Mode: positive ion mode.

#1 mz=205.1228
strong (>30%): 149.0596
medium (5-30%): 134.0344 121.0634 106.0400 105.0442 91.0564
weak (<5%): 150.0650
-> C13H17O2+; most likely C13H16O2 as [M+H]+. No structure assigned. RT 3.2 min.
Chance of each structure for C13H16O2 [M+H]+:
1-[4-hydroxy-3-(3-methylbut-2-enyl)phenyl]ethanone, CC(=O)c1ccc(O)c(CC=C(C)C)c1 0.31
something else 0.69
Annotated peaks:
121.0634 C8H9O+
149.0596 C9H9O2+

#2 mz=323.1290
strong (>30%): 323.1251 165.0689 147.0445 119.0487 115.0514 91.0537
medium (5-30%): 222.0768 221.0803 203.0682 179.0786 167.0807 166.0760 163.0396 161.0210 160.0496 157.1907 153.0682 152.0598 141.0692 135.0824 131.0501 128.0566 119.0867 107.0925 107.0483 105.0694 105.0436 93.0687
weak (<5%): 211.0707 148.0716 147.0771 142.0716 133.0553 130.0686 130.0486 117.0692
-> C20H19O4+; most likely C20H18O4 as [M+H]+. No structure assigned. This scan alone may not settle the call. RT 3.9 min.
Chance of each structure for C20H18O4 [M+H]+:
Isobavachromene, CC1(C)C=Cc2c(ccc(C(=O)C=Cc3ccc(O)cc3)c2O)O1 0.32
something else 0.68
Annotated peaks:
91.0537 C7H7+
93.0687 C7H9+
105.0694 C8H9+
107.0483 C7H7O+
117.0692 C9H9+
119.0487 C8H7O+
119.0867 C9H11+
131.0501 C9H7O+
135.0824 C9H11O+
141.0692 C11H9+
147.0445 C9H7O2+
153.0682 C12H9+
163.0396 C9H7O3+
165.0689 C13H9+
203.0682 C12H11O3+
221.0803 C12H13O4+
323.1251 C20H19O4+ precursor

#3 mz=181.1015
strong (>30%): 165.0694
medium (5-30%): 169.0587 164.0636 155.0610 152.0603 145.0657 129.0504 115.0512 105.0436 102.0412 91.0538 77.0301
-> Tentative composition C14H13+. RT 4.0 min.
Annotated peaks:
91.0538 C7H7+
165.0694 C13H9+

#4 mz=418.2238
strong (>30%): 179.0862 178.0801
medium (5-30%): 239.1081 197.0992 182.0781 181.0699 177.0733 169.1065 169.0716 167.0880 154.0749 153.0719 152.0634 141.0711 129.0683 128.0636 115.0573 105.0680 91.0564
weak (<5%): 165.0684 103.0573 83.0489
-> Ion formula C23H32NO6+; adduct and structure open. This scan alone may not settle the call. Some main peaks are unassigned, so the spectrum may be mixed. RT 4.1 min.

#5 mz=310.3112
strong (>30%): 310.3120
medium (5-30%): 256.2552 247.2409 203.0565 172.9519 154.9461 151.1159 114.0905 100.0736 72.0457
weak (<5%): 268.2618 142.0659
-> Tentative composition C20H40NO+. RT 5.0 min.

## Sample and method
Instrument: Maxis II HD Bruker q-TOF
Preparation in this study: Pooled pure compounds per plate column, analysed by LC-ESI-MS/MS on a Maxis II HD Bruker q-TOF in positive mode with one LC method.
Sample: run type: standard; material: 5-phenyl-1,3-oxazolidin-2-one
Study: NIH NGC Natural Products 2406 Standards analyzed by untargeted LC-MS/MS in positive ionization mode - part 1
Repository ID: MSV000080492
